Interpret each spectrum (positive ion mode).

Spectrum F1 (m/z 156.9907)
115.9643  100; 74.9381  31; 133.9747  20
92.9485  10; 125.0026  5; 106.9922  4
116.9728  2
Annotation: Reads as inorganic or metal-containing ion. Observed at 369 s.

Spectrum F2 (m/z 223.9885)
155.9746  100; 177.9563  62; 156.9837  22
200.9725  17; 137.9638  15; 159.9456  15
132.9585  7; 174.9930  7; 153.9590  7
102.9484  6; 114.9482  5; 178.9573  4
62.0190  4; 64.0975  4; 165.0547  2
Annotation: Reads as inorganic or metal-containing ion. Observed at 369 s.

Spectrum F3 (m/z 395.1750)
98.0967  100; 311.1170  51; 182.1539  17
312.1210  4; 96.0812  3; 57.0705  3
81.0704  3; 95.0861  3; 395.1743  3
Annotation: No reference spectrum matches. Formula: undetermined. By mass alone: 98.0967 C6H12N+. Observed at 370 s.

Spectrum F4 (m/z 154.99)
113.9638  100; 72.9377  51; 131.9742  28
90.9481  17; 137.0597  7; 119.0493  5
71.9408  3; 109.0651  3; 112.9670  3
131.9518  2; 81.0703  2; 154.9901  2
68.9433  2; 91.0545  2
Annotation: Reads as inorganic or metal-containing ion. Observed at 370 s.

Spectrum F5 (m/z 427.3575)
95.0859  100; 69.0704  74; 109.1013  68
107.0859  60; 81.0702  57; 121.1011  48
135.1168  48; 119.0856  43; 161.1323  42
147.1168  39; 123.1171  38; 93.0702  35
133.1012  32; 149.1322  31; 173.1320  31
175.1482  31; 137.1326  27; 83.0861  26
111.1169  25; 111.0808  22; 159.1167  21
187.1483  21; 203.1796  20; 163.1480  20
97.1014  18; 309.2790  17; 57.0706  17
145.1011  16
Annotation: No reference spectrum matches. Formula: undetermined. By mass alone: 173.1320 C13H17+, 163.1480 C12H19+, 161.1323 C12H17+, 159.1167 C12H15+, 149.1322 C11H17+, 147.1168 C11H15+, 145.1011 C11H13+, 137.1326 C10H17+, 135.1168 C10H15+, 133.1012 C10H13+, 123.1171 C9H15+, 121.1011 C9H13+, 119.0856 C9H11+, 111.1169 C8H15+, 111.0808 C7H11O+, 109.1013 C8H13+, 107.0859 C8H11+, 97.1014 C7H13+, 95.0859 C7H11+, 93.0702 C7H9+, 83.0861 C6H11+, 81.0702 C6H9+, 69.0704 C5H9+. Observed at 370 s.

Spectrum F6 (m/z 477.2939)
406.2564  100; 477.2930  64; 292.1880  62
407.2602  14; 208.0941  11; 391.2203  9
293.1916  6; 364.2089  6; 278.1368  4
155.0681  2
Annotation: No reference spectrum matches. Formula: undetermined. Observed at 371 s.

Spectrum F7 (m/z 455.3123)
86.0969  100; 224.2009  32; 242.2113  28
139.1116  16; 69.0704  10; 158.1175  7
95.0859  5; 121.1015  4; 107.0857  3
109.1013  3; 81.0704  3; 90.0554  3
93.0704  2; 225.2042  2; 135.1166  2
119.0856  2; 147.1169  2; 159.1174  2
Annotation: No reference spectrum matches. Formula: undetermined. By mass alone: 158.1175 C8H16NO2+, 139.1116 C9H15O+, 86.0969 C5H12N+, 69.0704 C5H9+. Often a marker: 86.0969 (leucine or isoleucine immonium); isomers are possible. Observed at 372 s.

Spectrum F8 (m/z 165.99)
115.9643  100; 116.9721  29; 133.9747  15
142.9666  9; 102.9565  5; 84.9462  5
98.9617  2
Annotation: Reads as inorganic or metal-containing ion. Observed at 372 s.

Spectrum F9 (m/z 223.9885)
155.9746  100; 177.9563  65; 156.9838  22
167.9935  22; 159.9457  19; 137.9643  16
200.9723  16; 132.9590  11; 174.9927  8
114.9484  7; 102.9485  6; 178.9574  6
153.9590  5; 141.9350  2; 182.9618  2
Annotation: Reads as inorganic or metal-containing ion. Observed at 373 s.

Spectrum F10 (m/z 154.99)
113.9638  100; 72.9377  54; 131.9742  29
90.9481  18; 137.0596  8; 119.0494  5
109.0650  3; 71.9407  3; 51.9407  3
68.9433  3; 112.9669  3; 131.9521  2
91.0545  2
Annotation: Reads as inorganic or metal-containing ion. Observed at 374 s.

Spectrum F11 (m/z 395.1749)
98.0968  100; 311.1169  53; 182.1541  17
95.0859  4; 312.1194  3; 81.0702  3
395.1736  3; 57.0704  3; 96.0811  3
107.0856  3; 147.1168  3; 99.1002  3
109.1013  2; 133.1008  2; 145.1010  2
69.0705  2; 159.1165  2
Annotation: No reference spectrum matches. Formula: undetermined. By mass alone: 98.0968 C6H12N+. Observed at 374 s.

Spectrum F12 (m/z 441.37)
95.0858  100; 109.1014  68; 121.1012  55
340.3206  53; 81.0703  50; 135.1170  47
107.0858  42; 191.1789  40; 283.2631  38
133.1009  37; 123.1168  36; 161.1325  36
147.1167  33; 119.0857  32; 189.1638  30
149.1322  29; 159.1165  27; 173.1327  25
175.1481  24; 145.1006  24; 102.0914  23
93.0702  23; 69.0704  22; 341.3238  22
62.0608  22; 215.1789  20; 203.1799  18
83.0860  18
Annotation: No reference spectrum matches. Formula: undetermined. By mass alone: 173.1327 C13H17+, 161.1325 C12H17+, 159.1165 C12H15+, 149.1322 C11H17+, 147.1167 C11H15+, 135.1170 C10H15+, 133.1009 C10H13+, 123.1168 C9H15+, 121.1012 C9H13+, 119.0857 C9H11+, 109.1014 C8H13+, 107.0858 C8H11+, 102.0914 C5H12NO+, 95.0858 C7H11+, 93.0702 C7H9+, 83.0860 C6H11+, 81.0703 C6H9+, 69.0704 C5H9+. Observed at 374 s.

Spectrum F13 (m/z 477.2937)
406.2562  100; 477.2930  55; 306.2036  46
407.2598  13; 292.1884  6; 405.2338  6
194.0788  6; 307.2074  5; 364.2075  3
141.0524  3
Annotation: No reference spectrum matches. Formula: undetermined. Observed at 375 s.

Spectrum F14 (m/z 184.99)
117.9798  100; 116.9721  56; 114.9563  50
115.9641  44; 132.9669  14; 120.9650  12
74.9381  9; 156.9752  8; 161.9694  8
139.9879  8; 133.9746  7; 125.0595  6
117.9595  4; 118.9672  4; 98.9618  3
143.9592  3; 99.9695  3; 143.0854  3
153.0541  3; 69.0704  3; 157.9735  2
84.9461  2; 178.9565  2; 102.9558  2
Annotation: Reads as inorganic or metal-containing ion. Observed at 375 s.

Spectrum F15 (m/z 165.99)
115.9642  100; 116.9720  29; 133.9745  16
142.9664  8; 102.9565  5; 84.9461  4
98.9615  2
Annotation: Reads as inorganic or metal-containing ion. Observed at 376 s.

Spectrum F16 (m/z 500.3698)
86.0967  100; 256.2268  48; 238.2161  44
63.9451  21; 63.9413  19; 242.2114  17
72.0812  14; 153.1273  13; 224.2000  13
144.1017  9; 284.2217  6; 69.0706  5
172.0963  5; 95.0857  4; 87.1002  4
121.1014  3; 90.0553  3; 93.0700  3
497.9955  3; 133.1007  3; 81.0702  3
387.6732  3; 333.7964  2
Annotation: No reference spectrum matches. Formula: undetermined. By mass alone: 153.1273 C10H17O+, 144.1017 C7H14NO2+, 86.0967 C5H12N+, 72.0812 C4H10N+. Often a marker: 86.0967 (leucine or isoleucine immonium); isomers are possible. Observed at 376 s.

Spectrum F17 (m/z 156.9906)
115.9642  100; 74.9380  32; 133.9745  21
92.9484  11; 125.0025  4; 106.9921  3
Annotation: Reads as inorganic or metal-containing ion. Observed at 376 s.

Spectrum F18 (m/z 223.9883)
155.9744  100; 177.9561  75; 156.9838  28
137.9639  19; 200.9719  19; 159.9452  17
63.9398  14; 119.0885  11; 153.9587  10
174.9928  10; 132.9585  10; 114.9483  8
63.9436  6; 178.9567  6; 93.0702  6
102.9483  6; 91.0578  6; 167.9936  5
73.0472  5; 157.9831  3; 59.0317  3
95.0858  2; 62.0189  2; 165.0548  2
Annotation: Reads as inorganic or metal-containing ion. Observed at 377 s.

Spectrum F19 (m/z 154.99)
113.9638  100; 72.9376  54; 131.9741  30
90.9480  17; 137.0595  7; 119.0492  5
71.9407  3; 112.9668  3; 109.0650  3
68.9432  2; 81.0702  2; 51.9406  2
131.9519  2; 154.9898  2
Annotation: Reads as inorganic or metal-containing ion. Observed at 377 s.

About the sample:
Organism: Euphorbiaceae
MS platform: Q-Exactive Plus
Preparation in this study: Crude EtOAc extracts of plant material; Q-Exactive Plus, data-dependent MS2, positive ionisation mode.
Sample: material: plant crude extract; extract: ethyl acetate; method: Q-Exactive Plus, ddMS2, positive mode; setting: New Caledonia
Dataset: New Caledonian Euphorbiaceae part1
Keywords: euphorbiaceae, new-caledonia
